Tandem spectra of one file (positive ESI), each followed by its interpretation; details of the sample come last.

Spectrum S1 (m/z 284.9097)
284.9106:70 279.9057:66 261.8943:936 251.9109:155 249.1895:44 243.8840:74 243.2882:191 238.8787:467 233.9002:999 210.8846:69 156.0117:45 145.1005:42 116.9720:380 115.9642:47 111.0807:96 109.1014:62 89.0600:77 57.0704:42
Likely inorganic or metal-containing ion. It comes off at 6.6 min.

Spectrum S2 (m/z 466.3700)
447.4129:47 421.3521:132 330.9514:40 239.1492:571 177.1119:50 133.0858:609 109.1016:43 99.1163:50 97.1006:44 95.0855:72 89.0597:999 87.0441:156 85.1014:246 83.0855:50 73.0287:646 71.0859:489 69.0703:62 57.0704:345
Fragments with one fitting formula: 95.0855 C7H11+, 89.0597 C4H9O2+, 87.0441 C4H7O2+, 85.1014 C6H13+, 73.0287 C3H5O2+, 71.0859 C5H11+, 69.0703 C5H9+, 57.0704 C4H9+. It comes off at 6.6 min.

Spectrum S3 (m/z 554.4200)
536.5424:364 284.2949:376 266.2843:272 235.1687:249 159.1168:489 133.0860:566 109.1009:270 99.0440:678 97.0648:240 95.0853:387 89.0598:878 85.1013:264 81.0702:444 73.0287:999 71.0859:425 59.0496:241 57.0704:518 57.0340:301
Fragments with one fitting formula: 159.1168 C12H15+, 95.0853 C7H11+, 89.0598 C4H9O2+, 81.0702 C6H9+, 73.0287 C3H5O2+, 71.0859 C5H11+, 57.0704 C4H9+, 57.0340 C3H5O+. It comes off at 6.7 min.

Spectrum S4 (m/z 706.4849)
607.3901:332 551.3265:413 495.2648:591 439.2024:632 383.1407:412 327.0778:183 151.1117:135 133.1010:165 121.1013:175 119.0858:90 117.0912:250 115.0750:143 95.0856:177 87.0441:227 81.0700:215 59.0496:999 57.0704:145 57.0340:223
Fragments with one fitting formula: 119.0858 C9H11+, 117.0912 C6H13O2+, 95.0856 C7H11+, 87.0441 C4H7O2+, 81.0700 C6H9+, 59.0496 C3H7O+, 57.0704 C4H9+, 57.0340 C3H5O+. It comes off at 6.7 min.

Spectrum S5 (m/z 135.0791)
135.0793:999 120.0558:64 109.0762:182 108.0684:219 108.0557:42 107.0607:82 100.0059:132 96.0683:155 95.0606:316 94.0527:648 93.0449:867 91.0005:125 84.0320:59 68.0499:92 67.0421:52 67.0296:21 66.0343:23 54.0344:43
Neutral losses: HCN to 108.0684. Fragments with one fitting formula: 120.0558 C6H6N3+, 107.0607 C6H7N2+, 95.0606 C5H7N2+, 93.0449 C5H5N2+, 68.0499 C4H6N+. It comes off at 6.7 min.

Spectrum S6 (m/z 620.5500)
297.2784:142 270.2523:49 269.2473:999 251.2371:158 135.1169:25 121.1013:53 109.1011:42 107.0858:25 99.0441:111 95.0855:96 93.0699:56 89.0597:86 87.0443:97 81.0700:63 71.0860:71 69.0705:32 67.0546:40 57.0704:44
Fragments with one fitting formula: 99.0441 C5H7O2+, 95.0855 C7H11+, 93.0699 C7H9+, 89.0597 C4H9O2+, 87.0443 C4H7O2+, 81.0700 C6H9+, 71.0860 C5H11+. It comes off at 6.7 min.

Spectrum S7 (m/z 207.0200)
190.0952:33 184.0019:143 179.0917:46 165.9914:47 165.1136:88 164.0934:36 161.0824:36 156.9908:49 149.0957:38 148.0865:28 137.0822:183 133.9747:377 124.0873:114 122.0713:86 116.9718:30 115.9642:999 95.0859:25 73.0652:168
No confident match or formula. It comes off at 6.7 min.

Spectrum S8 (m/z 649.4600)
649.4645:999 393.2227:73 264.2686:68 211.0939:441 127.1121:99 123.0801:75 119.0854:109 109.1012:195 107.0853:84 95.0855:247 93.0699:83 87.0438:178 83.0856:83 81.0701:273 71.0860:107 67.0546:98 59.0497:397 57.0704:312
Fragments with one fitting formula: 119.0854 C9H11+, 109.1012 C8H13+, 95.0855 C7H11+, 87.0438 C4H7O2+, 81.0701 C6H9+, 71.0860 C5H11+, 59.0497 C3H7O+, 57.0704 C4H9+. It comes off at 6.7 min.

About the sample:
Organism or sample type: Homo sapiens
MS platform: Q Exactive
Material: nasal cavity
Extract: ethanol-water (9:1)
Clinical group: healthy
Method: C18 positive ESI, Q Exactive
Project: Amerindians UrbanizationGradient
